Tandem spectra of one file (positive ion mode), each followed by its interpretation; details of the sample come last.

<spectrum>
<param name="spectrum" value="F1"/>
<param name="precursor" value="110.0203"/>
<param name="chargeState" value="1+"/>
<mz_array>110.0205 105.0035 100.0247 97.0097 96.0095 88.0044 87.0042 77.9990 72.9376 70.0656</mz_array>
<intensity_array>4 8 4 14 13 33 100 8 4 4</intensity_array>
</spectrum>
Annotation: Reads as magnesium adduct ion (MgC2H4N3O+). Retention 324 s.

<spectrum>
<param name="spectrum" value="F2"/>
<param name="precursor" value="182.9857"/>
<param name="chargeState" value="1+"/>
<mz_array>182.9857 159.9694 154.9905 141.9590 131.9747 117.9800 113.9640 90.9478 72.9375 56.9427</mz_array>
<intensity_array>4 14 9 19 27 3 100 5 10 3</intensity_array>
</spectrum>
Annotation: Likely inorganic or metal-containing ion. Retention 326 s.

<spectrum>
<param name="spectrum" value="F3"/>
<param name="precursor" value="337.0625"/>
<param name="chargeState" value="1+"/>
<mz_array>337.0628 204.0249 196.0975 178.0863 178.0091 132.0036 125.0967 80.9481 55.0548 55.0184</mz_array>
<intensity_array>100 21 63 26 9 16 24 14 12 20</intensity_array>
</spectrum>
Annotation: Low-mass fragments fit 125.0967 C8H13O+, 55.0548 C4H7+, 55.0184 C3H3O+. No formula scored well. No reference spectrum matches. Retention 327 s.

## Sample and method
Organism: Rattus norvegicus
Instrument: Q Exactive
Sex: female
Data set: Nicotine Feeding Response Metabolomics
